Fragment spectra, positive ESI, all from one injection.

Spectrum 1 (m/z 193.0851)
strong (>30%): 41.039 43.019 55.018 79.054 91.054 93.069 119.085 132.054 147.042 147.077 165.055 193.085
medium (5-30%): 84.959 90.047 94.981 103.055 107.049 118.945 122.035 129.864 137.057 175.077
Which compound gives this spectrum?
Tentative composition C11H13O3+. The call may need more than this one scan.

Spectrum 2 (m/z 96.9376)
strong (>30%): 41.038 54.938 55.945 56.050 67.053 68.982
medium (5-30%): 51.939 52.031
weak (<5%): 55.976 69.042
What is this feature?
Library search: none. No formula scored well.

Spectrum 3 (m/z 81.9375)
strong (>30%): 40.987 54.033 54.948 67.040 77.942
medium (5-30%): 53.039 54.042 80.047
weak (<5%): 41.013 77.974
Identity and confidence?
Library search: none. No formula scored well.

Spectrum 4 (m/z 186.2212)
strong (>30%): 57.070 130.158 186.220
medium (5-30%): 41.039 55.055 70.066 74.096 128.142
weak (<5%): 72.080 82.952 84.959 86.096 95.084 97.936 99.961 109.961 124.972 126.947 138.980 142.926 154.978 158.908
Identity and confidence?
Tentative composition C12H28N+. The call may need more than this one scan. Estimated probability 0.84.
Assigned peaks: 186.220: precursor; 130.158: C8H20N+; 74.096: C4H12N+; 57.070: C4H9+; 41.039: C3H5+

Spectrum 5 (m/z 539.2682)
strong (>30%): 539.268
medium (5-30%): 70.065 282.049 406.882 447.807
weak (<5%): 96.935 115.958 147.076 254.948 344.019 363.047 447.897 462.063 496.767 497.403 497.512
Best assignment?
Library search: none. No formula scored well. Fragments with one fitting formula: 147.076 C5H11N2O3+, 70.065 C4H8N+. Possible markers: 70.065 (proline immonium).

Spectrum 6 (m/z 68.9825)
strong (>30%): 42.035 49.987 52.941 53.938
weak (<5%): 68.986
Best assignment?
Reads as inorganic or metal-containing ion. Estimated probability 0.65.

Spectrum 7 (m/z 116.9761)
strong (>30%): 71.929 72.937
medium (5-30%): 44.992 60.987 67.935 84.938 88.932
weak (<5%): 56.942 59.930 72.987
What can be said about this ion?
Reads as inorganic or metal-containing ion. Estimated probability 0.80.

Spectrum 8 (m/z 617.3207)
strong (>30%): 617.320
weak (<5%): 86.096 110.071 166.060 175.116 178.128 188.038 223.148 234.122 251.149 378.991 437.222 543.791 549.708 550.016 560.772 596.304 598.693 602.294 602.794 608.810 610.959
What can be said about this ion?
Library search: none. No formula scored well. Fragments with one fitting formula: 110.071 C5H8N3+, 86.096 C5H12N+. Possible markers: 110.071 (histidine immonium), 86.096 (leucine or isoleucine immonium).

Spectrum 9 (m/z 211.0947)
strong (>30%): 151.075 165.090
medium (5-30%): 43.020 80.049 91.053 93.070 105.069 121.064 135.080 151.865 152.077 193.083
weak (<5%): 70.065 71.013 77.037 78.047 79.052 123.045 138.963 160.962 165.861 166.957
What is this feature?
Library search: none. No formula scored well. Neutral losses: CH2O2 to 165.090. Fragments with one fitting formula: 80.049 C5H6N+.

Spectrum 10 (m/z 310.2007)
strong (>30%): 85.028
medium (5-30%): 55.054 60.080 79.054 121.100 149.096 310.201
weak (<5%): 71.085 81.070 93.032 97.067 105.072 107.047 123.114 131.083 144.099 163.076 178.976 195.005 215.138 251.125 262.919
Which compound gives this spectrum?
Tentative composition C17H28NO4+. The call may need more than this one scan. Estimated probability 0.53.
Assigned peaks: 310.201: precursor; 149.096: C10H13O+; 85.028: C4H5O2+; 79.054: C6H7+; 60.080: C3H10N+; 55.054: C4H7+

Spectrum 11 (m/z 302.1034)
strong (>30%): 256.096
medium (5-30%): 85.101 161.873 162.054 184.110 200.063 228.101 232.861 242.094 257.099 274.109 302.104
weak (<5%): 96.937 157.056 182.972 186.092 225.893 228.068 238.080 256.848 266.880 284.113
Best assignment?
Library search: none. Ranked ion formulas (unconfirmed): C16H16NO5+ 0.79. If right, neutral C16H15NO5, [M+H]+. Assuming C16H16NO5+: peaks explained: 256.096 C15H14NO3+, 228.101 C14H14NO2+, 162.054 C9H8NO2+. Neutral losses: CH2O2 to 256.096.

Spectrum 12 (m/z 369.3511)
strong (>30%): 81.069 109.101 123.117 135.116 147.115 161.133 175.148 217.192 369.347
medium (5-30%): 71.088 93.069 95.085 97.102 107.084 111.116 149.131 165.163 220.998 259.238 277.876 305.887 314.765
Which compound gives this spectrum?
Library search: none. No formula scored well. Fragments with one fitting formula: 165.163 C12H21+, 161.133 C12H17+, 135.116 C10H15+, 123.117 C9H15+, 111.116 C8H15+, 109.101 C8H13+, 95.085 C7H11+, 81.069 C6H9+.

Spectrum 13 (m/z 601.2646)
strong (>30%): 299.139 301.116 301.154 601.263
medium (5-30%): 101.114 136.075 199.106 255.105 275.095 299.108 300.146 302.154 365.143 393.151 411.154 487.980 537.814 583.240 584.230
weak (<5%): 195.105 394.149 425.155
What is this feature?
Tentative composition C33H37N4O7+. Estimated probability 0.56.
Assigned peaks: 601.263: precursor; 425.155: C31H21O2+; 411.154: C22H23N2O6+; 302.154: C21H20NO+; 301.154: C17H21N2O3+; 301.116: C13H19NO7+•; 300.146: C17H20N2O3+•; 299.139: C17H19N2O3+; 136.075: C8H10NO+

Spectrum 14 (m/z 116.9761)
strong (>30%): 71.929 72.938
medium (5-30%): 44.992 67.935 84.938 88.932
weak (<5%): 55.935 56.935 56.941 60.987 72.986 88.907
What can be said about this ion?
Reads as inorganic or metal-containing ion. Estimated probability 0.80.

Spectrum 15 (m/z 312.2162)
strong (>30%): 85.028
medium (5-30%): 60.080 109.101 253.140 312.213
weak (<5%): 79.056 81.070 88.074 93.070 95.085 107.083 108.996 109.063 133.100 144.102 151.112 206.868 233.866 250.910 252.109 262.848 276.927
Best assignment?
The ion is C17H30NO4+. Estimated probability 1.00.
Assigned peaks: 312.213: precursor; 109.101: C8H13+; 93.070: C7H9+; 85.028: C4H5O2+; 60.080: C3H10N+

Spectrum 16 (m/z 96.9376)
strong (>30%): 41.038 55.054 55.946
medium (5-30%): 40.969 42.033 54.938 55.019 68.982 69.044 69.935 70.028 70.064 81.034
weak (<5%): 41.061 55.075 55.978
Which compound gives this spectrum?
Reads as inorganic or metal-containing ion. Estimated probability 0.80.

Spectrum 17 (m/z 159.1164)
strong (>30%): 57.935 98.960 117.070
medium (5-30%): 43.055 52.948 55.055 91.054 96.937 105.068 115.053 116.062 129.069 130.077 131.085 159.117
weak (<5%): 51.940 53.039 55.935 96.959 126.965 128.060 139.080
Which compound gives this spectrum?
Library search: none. No formula scored well. Neutral losses: C2H4 to 131.085, C3H6 to 117.070, C5H8 to 91.054. Fragments with one fitting formula: 131.085 C10H11+, 129.069 C10H9+, 117.070 C9H9+, 91.054 C7H7+, 55.055 C4H7+. Possible markers: 91.054 (benzyl or tropylium).

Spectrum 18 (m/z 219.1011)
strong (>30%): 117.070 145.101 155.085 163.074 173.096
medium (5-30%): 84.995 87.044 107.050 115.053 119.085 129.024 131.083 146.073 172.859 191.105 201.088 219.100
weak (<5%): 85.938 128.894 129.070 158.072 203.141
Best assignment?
The ion is C13H15O3+. Estimated probability 1.00.
Assigned peaks: 219.100: precursor; 173.096: C12H13O+; 155.085: C12H11+; 146.073: C10H10O+•; 145.101: C11H13+; 129.070: C10H9+; 119.085: C9H11+; 117.070: C9H9+; 115.053: C9H7+; 107.050: C7H7O+; 87.044: C4H7O2+
Chance of each structure for C13H16O4 [M+H-H2O]+: Ibuprofen carboxy acid, CC(Cc1ccc(C(C)C(=O)O)cc1)C(=O)O (0.30); something else (0.70)

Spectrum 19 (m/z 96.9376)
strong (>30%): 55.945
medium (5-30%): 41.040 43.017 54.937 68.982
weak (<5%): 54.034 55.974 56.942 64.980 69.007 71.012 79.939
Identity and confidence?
Reads as inorganic or metal-containing ion. Estimated probability 0.80.

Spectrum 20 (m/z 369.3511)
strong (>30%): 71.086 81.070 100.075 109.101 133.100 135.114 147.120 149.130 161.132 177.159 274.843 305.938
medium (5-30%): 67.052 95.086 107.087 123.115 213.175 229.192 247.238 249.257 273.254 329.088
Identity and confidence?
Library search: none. No formula scored well. Fragments with one fitting formula: 161.132 C12H17+, 109.101 C8H13+, 95.086 C7H11+, 81.070 C6H9+, 71.086 C5H11+.

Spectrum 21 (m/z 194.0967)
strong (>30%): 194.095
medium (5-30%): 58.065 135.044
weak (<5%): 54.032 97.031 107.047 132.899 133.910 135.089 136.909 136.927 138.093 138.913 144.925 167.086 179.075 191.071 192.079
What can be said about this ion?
Tentative composition C14H12N+. The call may need more than this one scan.

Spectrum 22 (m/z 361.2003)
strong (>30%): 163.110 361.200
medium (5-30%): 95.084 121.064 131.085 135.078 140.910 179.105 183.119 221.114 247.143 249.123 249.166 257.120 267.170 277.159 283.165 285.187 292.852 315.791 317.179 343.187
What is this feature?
Tentative composition C21H29O5+.

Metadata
Source: Homo sapiens
Instrument: 6545 Q-TOF LC/MS
Study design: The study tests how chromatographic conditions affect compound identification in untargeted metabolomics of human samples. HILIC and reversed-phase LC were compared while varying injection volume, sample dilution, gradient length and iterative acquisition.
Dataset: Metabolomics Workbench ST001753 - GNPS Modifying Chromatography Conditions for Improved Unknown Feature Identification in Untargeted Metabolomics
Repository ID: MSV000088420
